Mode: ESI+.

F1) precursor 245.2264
95.086, 1387 C7H11+; 119.086, 1678 C9H11+; 133.101, 2138 C10H13+; 147.117, 2092 C11H15+ loss of C7H14; 149.132, 1703 C11H17+ loss of C7H12; 161.133, 1952 C12H17+ loss of C6H12; 163.148, 1406 C12H19+ loss of C6H10; 175.149, 1493 C13H19+ loss of C5H10; 235.896, 2673; 245.226, 9999 C18H29+ precursor
ID: Composition C18H29+; not identified further. It comes off at 7.9 min.
Structure candidates for C18H30O [M+H-H2O]+, most likely first: octadeca-7,9,12,15-tetraen-6-ol, CCC=CCC=CCC=CC=CC(O)CCCCC, p=0.14 | octadeca-4,6,9,12-tetraen-3-ol, CCCCCC=CCC=CCC=CC=CC(O)CC, p=0.09 | other, p=0.77

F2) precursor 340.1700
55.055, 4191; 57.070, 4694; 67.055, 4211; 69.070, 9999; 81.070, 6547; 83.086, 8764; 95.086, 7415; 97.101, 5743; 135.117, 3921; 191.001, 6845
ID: Tentative formulas, best first: C24H22NO+ (83% of fragment height). If C24H22NO+: fragments: 135.117 C10H15+, 97.101 C7H13+, 95.086 C7H11+, 83.086 C6H11+, 81.070 C6H9+, 69.070 C5H9+, 67.055 C5H7+, 57.070 C4H9+, 55.055 C4H7+. It comes off at 7.9 min.

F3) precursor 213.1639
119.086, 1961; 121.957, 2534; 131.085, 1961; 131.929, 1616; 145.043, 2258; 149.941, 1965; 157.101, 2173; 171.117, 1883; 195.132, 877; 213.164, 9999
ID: Composition C16H21+; not identified further. A better scan would help confirm this. It comes off at 7.9 min.

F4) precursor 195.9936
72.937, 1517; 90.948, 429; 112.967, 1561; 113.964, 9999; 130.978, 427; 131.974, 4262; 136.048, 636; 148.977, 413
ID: Likely inorganic or metal-containing ion. It comes off at 8.0 min.

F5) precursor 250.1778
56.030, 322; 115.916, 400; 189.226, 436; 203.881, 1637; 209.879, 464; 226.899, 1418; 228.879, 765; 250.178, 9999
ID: Composition C13H25NNaO2+; not identified further. This ion alone may not settle the call. It comes off at 8.2 min.

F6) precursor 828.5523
57.070, 529 C4H9+; 71.086, 556 C5H11+; 81.070, 1249 C6H9+; 85.101, 484 C6H13+; 86.097, 6840 C5H12N+; 91.054, 601 C7H7+; 95.086, 538 C7H11+; 146.982, 9999 C2H5NaO4P+; 184.073, 1307; 645.488, 1327
ID: C46H80NNaO8P+; most likely C46H80NO8P as [M+Na]+. No structure assigned. Class: Glycerophospholipids. It comes off at 8.2 min.

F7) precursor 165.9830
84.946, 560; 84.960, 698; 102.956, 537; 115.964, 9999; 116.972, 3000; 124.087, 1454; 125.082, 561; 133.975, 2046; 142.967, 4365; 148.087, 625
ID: Likely inorganic or metal-containing ion. It comes off at 8.3 min.

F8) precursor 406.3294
57.070, 506 C4H9+; 71.086, 581 C5H11+; 89.060, 1615; 126.922, 443; 180.841, 517; 299.963, 447; 360.324, 9999 C22H43NNaO+ loss of CH2O2; 361.328, 635; 387.993, 456; 406.329, 9047 C23H45NNaO3+ precursor
ID: C23H45NNaO3+; most likely C23H45NO3 as [M+Na]+. No structure assigned. A better scan would help confirm this. It comes off at 8.3 min.
Structure candidates for C23H45NO3 [M+Na]+, most likely first: Serinolamide A, CCCCCCCCCCCCCC=CCCC(=O)N(C)C(CO)COC, p=0.25 | 11-(dodecanoylamino)undecanoic acid, CCCCCCCCCCCC(=O)NCCCCCCCCCCC(=O)O, p=0.07 | other, p=0.68

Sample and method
Organism: Mus musculus
Instrument: Q Exactive
Preparation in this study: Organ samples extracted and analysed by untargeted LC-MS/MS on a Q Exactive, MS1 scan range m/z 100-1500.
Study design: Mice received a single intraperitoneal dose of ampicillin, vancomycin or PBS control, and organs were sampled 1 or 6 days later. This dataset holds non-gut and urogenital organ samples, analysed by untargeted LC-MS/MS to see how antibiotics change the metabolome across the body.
Sex: female
Study: ABX 3D Mouse Plates 22-28
